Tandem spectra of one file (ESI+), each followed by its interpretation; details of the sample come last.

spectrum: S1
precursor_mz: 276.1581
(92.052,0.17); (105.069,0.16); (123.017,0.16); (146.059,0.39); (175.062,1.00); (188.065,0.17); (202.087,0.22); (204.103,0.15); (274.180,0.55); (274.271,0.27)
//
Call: Tentative composition C16H22NO3+. Retention 557 s.

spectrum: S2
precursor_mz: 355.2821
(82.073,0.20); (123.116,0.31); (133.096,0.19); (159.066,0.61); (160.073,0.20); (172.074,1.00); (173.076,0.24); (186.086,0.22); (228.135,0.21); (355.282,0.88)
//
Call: Small ions: 133.096 C5H13N2O2+, 123.116 C9H15+. Retention 480 s.

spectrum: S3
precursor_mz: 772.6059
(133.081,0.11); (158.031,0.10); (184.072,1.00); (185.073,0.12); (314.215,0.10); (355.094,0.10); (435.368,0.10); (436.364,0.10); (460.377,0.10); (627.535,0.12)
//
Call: No confident match or formula. Retention 594 s.

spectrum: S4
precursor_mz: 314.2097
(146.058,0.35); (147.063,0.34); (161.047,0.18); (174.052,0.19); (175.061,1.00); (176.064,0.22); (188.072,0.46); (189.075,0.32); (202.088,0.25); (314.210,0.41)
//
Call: Tentative composition C20H28NO2+. Much of the strong signal is not assigned to this ion. Retention 715 s.

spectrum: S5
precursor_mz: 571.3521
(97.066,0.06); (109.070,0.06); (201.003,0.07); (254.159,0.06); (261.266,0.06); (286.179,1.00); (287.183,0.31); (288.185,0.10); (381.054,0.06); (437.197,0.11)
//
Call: Tentative composition C36H47N2O4+. Another ion of the same compound would help confirm this. Retention 364 s.
Peaks: 286.179 C18H24NO2+

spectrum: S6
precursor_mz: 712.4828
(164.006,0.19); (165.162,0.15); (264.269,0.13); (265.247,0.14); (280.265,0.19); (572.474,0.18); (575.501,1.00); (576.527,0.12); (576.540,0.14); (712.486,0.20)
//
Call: Tentative composition C37H72NNaO8P+. Another ion of the same compound would help confirm this. Retention 660 s.
Peaks: 164.006 C2H8NNaO4P+; 264.269 C18H34N+; 265.247 C16H34NaO+; 280.265 C18H34NO+; 575.501 C35H68NaO4+; 712.486 C37H72NNaO8P+ (precursor)

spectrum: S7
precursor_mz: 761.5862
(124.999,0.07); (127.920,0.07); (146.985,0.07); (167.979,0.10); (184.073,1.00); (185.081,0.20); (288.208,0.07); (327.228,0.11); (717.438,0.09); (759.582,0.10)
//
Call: A weak lead: PC 34:1, C42H82NO8P, [M+H]+. The selected precursor is its M+1 isotope peak. Retention 704 s.

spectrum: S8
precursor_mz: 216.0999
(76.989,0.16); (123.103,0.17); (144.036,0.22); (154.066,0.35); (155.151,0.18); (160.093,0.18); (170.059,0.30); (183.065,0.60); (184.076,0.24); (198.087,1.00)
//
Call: Ion formula C13H14NO2+; adduct and structure open. A better scan would help confirm this. Much of the strong signal is not assigned to this ion. Retention 243 s.

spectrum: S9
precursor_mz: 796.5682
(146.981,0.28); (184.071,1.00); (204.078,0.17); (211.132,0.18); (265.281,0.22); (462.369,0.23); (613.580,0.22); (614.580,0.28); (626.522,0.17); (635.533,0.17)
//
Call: No confident match or formula. Retention 557 s.

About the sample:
Study organism: Homo sapiens
Mass spectrometer: maXis
Preparation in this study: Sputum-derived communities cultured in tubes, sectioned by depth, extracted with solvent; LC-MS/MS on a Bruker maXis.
Material: sputum culture section
Study: 3D WinCF Tubes
Accession: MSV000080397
